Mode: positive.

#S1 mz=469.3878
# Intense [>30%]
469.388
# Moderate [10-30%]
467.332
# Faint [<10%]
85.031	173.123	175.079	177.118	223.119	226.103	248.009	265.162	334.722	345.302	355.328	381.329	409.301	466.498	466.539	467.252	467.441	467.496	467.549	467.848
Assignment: Best ion formula, uncertain: C26H54NaO5+. This ion alone may not settle the call. tR 8.6 min.

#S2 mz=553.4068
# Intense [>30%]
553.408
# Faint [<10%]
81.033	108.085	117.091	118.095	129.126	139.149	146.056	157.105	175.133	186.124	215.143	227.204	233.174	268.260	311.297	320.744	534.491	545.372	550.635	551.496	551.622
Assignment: Best ion formula, uncertain: C30H58NaO7+. A better scan would help confirm this. tR 8.8 min.

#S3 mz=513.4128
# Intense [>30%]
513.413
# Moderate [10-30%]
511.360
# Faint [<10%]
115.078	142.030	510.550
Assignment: Best ion formula, uncertain: C28H58NaO6+. This ion alone may not settle the call. tR 8.5 min.

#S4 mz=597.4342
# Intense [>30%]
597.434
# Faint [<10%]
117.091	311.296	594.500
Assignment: Best ion formula, uncertain: C32H62NaO8+. This ion alone may not settle the call. tR 8.7 min.
Peak assignments: m/z 597.434 C32H62NaO8+ precursor; m/z 311.296 C20H39O2+; m/z 117.091 C6H13O2+

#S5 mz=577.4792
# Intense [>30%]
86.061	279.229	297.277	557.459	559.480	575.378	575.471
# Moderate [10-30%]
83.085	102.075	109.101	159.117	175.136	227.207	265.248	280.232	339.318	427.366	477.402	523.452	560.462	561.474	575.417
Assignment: Ion formula C36H65O5+; adduct and structure open. A better scan would help confirm this. Some main peaks are unassigned, so the spectrum may be mixed. tR 8.6 min.

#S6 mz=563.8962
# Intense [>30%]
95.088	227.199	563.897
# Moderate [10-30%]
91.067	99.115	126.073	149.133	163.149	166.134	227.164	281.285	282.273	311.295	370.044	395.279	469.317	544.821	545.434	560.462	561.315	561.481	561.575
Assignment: Low-mass fragments fit 163.149 C12H19+, 149.133 C11H17+. tR 8.6 min.

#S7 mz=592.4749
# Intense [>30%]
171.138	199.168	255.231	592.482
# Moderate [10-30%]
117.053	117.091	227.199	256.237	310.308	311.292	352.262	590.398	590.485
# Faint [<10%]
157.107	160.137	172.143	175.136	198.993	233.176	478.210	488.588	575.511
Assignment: Best ion formula, uncertain: C32H66NO8+. A better scan would help confirm this. tR 8.7 min.

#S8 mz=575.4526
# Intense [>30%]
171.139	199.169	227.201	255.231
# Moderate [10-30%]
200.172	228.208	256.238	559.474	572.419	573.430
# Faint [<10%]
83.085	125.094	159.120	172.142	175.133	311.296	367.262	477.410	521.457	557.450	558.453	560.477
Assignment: Tentatively CCCCCCCCCCCC(=O)OCCOCCOCCOCCOCCOC(=O)CCCCCCCCC or a related isomer (C32H62O8, [M+H]+). tR 8.7 min.
Peak assignments: m/z 311.296 C20H39O2+; m/z 255.231 C16H31O2+; m/z 227.201 C14H27O2+; m/z 199.169 C12H23O2+; m/z 175.133 C9H19O3+; m/z 171.139 C10H19O2+; m/z 83.085 C6H11+
Ranked candidates for C32H62O8 [M+H]+: CCCCCCCCCCCC(=O)OCCOCCOCCOCCOCCOC(=O)CCCCCCCCC: 0.67; other: 0.33

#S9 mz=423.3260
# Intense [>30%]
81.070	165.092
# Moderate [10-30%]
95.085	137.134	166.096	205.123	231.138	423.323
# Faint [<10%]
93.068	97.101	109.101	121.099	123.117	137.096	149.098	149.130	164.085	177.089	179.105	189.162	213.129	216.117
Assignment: Best ion formula, uncertain: C29H43O2+. Likely class: Prenol lipids. tR 8.7 min.
Peak assignments: m/z 423.323 C29H43O2+ precursor; m/z 231.138 C15H19O2+ (loss of C14H24); m/z 213.129 C15H17O+; m/z 205.123 C13H17O2+; m/z 165.092 C10H13O2+; m/z 137.134 C10H17+; m/z 123.117 C9H15+; m/z 109.101 C8H13+; m/z 97.101 C7H13+; m/z 95.085 C7H11+; m/z 81.070 C6H9+
Ranked candidates: Vatiquinone, CC(C)=CCCC(C)=CCCC(C)=CCCC(C)(O)CCC1=C(C)C(=O)C(C)=C(C)C1=O as [M+H-H2O]+: 0.07; CC(C=CC1C(C)CCCC1(C)C)=CC=CC1(C)CCc2c(C)c(O)c(C)c(C)c2O1 as [M+H]+: 0.06; CC(C)=CCCC(C)=CCCC(C)=CC=CC1(C)CCc2c(C)c(O)c(C)c(C)c2O1 as [M+H]+ (in silico): 0.04; other: 0.83

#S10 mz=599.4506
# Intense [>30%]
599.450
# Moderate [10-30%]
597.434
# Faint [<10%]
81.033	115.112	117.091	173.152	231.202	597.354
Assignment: Best ion formula, uncertain: C32H64NaO8+. This ion alone may not settle the call. tR 8.7 min.

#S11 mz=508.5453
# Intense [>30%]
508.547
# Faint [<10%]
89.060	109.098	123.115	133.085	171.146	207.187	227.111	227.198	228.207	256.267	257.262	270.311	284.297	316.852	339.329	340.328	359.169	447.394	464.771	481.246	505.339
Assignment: Best ion formula, uncertain: C34H70NO+. A better scan would help confirm this. tR 8.7 min.

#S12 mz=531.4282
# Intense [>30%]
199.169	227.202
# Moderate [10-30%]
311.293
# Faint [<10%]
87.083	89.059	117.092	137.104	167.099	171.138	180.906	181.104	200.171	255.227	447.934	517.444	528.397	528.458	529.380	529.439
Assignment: Ion formula C30H59O7+; adduct and structure open. A better scan would help confirm this. tR 8.8 min.
Peak assignments: m/z 227.202 C14H27O2+; m/z 199.169 C12H23O2+; m/z 171.138 C10H19O2+; m/z 117.092 C6H13O2+
Ranked candidates for C30H58O7 [M+H]+: CCCCCCCCC(=O)OCC(C)OCC(C)OCC(C)OCC(C)OC(=O)CCCCCCCC: 0.07; CC(C)CCCCCC(=O)OCC(C)OCC(C)OCC(C)OCC(C)OC(=O)CCCCCC(C)C: 0.04; other: 0.89

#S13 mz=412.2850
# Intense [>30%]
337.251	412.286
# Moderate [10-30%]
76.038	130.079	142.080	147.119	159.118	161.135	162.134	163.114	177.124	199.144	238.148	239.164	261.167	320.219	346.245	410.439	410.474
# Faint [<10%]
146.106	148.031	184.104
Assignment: Best ion formula, uncertain: C26H38NO3+. tR 8.6 min.

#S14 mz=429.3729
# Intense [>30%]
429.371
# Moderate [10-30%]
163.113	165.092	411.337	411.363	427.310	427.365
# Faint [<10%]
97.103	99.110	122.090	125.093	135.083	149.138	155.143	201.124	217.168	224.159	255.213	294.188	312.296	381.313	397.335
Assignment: Losses from the precursor: H2O to 411.363. Low-mass fragments fit 163.113 C11H15O+. tR 8.6 min.

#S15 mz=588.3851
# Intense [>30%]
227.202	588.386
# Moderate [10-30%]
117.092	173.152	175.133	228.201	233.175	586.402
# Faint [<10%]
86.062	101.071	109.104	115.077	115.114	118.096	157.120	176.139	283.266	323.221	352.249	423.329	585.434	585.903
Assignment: Low-mass fragments fit 117.092 C6H13O2+, 101.071 C4H9N2O+. tR 8.6 min.

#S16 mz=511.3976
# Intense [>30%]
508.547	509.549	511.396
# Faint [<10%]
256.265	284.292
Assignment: Best ion formula, uncertain: C28H56NaO6+. A better scan would help confirm this. Some main peaks are unassigned, so the spectrum may be mixed. tR 8.7 min.

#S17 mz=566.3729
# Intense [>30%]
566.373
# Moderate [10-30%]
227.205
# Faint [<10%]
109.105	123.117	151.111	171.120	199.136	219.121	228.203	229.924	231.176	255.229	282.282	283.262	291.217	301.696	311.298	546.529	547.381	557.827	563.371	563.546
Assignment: Low-mass fragments fit 123.117 C9H15+. tR 8.6 min.

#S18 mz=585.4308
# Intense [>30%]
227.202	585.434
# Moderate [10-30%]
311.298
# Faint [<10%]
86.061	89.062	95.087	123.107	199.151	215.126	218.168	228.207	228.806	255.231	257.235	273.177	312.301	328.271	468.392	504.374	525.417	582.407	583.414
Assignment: Best ion formula, uncertain: C31H62NaO8+. A better scan would help confirm this. tR 8.6 min.
Peak assignments: m/z 585.434 C31H62NaO8+ precursor; m/z 255.231 C16H31O2+; m/z 227.202 C14H27O2+; m/z 218.168 C15H22O+•; m/z 215.126 C9H20NaO4+

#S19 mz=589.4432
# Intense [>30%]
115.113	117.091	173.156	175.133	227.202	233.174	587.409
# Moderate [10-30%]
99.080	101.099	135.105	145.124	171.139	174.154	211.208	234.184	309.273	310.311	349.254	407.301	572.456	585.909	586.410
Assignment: Best ion formula, uncertain: C36H61O6+. A better scan would help confirm this. tR 8.6 min.

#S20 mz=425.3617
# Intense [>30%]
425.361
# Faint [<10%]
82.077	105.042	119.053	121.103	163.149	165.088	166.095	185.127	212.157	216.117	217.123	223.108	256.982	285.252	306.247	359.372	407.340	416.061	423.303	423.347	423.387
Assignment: Best ion formula, uncertain: C26H49O4+. A better scan would help confirm this. tR 8.6 min.

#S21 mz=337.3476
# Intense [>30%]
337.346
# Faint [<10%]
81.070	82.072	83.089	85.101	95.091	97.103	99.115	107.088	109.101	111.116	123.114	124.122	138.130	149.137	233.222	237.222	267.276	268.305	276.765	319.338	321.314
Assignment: Best ion formula, uncertain: C23H45O+. A better scan would help confirm this. tR 8.7 min.

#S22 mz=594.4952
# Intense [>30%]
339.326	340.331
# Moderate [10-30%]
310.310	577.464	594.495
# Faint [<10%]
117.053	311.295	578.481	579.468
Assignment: Ion C32H68NO8+, likely [M+NH4]+ of C32H64O8; structure open. Some main peaks are unassigned, so the spectrum may be mixed. tR 8.7 min.

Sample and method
Species: Homo sapiens
Instrument: maXis impact HD
Extract: 90% ethanol-water
Method: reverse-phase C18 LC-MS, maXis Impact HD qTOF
Material: stool (fecal swab)
Data set: American Gut Phase 1 - Metabolomics
Accession: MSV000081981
